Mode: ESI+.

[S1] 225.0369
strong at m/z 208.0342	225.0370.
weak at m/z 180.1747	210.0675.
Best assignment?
Formula candidates: C14H9OS+ 0.24. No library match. Observed at 9.7 min.

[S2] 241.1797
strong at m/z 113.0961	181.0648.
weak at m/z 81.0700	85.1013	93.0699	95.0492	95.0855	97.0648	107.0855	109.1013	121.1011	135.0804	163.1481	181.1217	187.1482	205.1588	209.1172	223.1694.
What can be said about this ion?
Composition C14H25O3+; not identified further. Much of the strong signal is not assigned to this ion. Observed at 9.5 min.

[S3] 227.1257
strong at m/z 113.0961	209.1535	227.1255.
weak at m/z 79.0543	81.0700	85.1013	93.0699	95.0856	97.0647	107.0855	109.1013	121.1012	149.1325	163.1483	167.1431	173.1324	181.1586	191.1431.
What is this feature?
Best ion formula, uncertain: C10H20NaO4+. The call may need more than this one scan. Observed at 9.3 min.
Peak assignments: 227.1255: precursor | 121.1012: C9H13+ | 113.0961: C7H13O+ | 109.1013: C8H13+ | 107.0855: C8H11+ | 97.0647: C6H9O+ | 95.0856: C7H11+ | 93.0699: C7H9+ | 85.1013: C6H13+ | 81.0700: C6H9+ | 79.0543: C6H7+

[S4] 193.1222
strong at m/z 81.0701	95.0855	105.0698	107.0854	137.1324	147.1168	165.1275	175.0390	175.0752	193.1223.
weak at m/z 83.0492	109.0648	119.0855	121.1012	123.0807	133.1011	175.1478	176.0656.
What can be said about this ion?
Composition C12H17O2+; not identified further. Observed at 9.2 min.
Peak assignments: 193.1223: precursor | 165.1275: C11H17O+ (CO lost) | 147.1168: C11H15+ (CH2O2 lost) | 137.1324: C10H17+ (C2O2 lost) | 133.1011: C10H13+ (C2H4O2 lost) | 123.0807: C8H11O+ (C4H6O lost) | 121.1012: C9H13+ (C3H4O2 lost) | 119.0855: C9H11+ (C3H6O2 lost) | 109.0648: C7H9O+ (C5H8O lost) | 107.0854: C8H11+ (C4H6O2 lost) | 105.0698: C8H9+ (C4H8O2 lost) | 95.0855: C7H11+ (C5H6O2 lost) | 83.0492: C5H7O+ | 81.0701: C6H9+

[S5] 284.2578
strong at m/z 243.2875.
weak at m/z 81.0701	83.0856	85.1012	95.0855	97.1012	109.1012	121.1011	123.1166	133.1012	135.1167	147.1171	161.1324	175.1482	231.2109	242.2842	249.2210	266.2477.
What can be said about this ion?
Best ion formula, uncertain: C17H34NO2+. Much of the strong signal is not assigned to this ion. Observed at 9.8 min.

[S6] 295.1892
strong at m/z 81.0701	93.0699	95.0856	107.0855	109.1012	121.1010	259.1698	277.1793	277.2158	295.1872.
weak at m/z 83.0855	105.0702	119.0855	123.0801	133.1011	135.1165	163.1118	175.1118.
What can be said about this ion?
Precursor loses H2O to 277.1793. By mass alone: 135.1165 C10H15+, 133.1011 C10H13+, 121.1010 C9H13+, 119.0855 C9H11+, 109.1012 C8H13+, 107.0855 C8H11+, 105.0702 C8H9+, 95.0856 C7H11+, 93.0699 C7H9+, 83.0855 C6H11+, 81.0701 C6H9+. No confident formula. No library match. Observed at 9.7 min.

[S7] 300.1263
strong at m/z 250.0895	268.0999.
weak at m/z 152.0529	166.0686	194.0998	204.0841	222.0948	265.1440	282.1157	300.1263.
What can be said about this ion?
Likely formula C14H21NO4S ([M+H]+, ion C14H22NO4S+). Observed at 9.6 min.
Peak assignments: 300.1263: precursor | 282.1157: C14H20NO3S+ (H2O lost) | 268.0999: C13H18NO3S+ (CH4O lost) | 250.0895: C13H16NO2S+ (CH6O2 lost) | 222.0948: C12H16NOS+ (C2H6O3 lost) | 204.0841: C12H14NS+ (C2H8O4 lost) | 194.0998: C11H16NS+ | 166.0686: C9H12NS+ | 152.0529: C8H10NS+
Candidates for C14H21NO4S [M+H]+, with the chance of each: COC(CC(O)C(C)C(=O)O)C(C)=Cc1csc(C)n1 0.09 | COC1(c2nc(CC(C)C)c(C(=O)O)s2)CCOCC1 0.03 | none of these 0.88

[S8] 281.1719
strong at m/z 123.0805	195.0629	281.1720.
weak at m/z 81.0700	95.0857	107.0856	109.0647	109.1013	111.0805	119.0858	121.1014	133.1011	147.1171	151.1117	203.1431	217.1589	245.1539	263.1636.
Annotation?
Best ion formula, uncertain: C14H26NaO4+. The call may need more than this one scan. Observed at 9.0 min.
Peak assignments: 281.1720: precursor | 203.1431: C14H19O+ (H7NaO3 lost) | 195.0629: C8H12NaO4+ (C6H14 lost) | 151.1117: C10H15O+ | 147.1171: C11H15+ | 133.1011: C10H13+ | 123.0805: C8H11O+ | 121.1014: C9H13+ | 119.0858: C9H11+ | 111.0805: C7H11O+ | 109.1013: C8H13+ | 109.0647: C7H9O+ | 107.0856: C8H11+ | 95.0857: C7H11+ | 81.0700: C6H9+

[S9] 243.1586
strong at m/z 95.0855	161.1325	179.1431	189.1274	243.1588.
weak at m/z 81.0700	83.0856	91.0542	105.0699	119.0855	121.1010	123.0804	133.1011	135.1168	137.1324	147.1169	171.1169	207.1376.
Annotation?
A weak lead: FA 13:2;O2, C13H22O4, [M+H]+. Observed at 9.4 min.
Peak assignments: 243.1588: precursor | 207.1376: C13H19O2+ (2 H2O lost) | 189.1274: C13H17O+ (3 H2O lost) | 179.1431: C12H19O+ (CH2O2 + H2O lost) | 171.1169: C13H15+ (H8O4 lost) | 161.1325: C12H17+ (CH6O4 lost) | 147.1169: C11H15+ (C2H8O4 lost) | 137.1324: C10H17+ | 135.1168: C10H15+ | 133.1011: C10H13+ | 123.0804: C8H11O+ | 121.1010: C9H13+ | 119.0855: C9H11+ | 105.0699: C8H9+ | 95.0855: C7H11+ | 91.0542: C7H7+ | 83.0856: C6H11+ | 81.0700: C6H9+

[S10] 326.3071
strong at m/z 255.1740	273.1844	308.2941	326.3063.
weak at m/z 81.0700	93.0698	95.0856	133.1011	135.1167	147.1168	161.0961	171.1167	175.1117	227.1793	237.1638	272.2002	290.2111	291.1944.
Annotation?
By mass alone: 95.0856 C7H11+, 93.0698 C7H9+, 81.0700 C6H9+. No confident formula. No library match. Observed at 9.4 min.

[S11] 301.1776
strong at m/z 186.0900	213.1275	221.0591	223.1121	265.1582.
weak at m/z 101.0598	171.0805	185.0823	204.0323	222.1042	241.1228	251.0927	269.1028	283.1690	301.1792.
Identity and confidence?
Best ion formula, uncertain: C19H25O3+. Observed at 9.5 min.
Peak assignments: 301.1792: precursor | 283.1690: C19H23O2+ (H2O lost) | 265.1582: C19H21O+ (2 H2O lost) | 241.1228: C16H17O2+ (C3H8O lost) | 223.1121: C16H15O+ (C3H10O2 lost) | 213.1275: C15H17O+ (C4H8O2 lost) | 171.0805: C12H11O+ | 101.0598: C5H9O2+

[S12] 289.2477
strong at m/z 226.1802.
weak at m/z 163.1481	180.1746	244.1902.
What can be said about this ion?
Best ion formula, uncertain: C15H33N2O3+. Observed at 9.2 min.
Peak assignments: 244.1902: C13H26NO3+ (C2H7N lost) | 226.1802: C13H24NO2+ (C2H9NO lost) | 180.1746: C12H22N+ | 163.1481: C12H19+

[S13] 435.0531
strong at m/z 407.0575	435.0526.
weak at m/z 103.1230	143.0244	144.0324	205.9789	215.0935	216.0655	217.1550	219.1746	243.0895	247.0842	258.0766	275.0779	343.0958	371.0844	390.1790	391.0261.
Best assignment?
Precursor loses CO to 407.0575. By mass alone: 103.1230 C5H15N2+. No confident formula. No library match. Observed at 9.1 min.

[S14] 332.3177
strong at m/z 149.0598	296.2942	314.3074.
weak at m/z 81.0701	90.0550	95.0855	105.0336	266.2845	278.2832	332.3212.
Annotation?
Likely formula C19H41NO3 ([M+H]+, ion C19H42NO3+). Observed at 9.1 min.

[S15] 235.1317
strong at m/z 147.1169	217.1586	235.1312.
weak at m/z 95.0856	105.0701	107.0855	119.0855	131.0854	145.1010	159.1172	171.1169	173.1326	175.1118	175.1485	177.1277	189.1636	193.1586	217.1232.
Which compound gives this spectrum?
Best ion formula, uncertain: C14H19O3+. Observed at 9.2 min.
Peak assignments: 235.1312: precursor | 217.1232: C14H17O2+ (H2O lost) | 177.1277: C12H17O+ (C2H2O2 lost) | 175.1118: C12H15O+ (C2H4O2 lost) | 173.1326: C13H17+ (CH2O3 lost) | 171.1169: C13H15+ (CH2O2 + H2O lost) | 159.1172: C12H15+ (C2H4O3 lost) | 147.1169: C11H15+ (C3H4O3 lost) | 145.1010: C11H13+ (C3H6O3 lost) | 131.0854: C10H11+ | 119.0855: C9H11+ | 107.0855: C8H11+ | 105.0701: C8H9+ | 95.0856: C7H11+
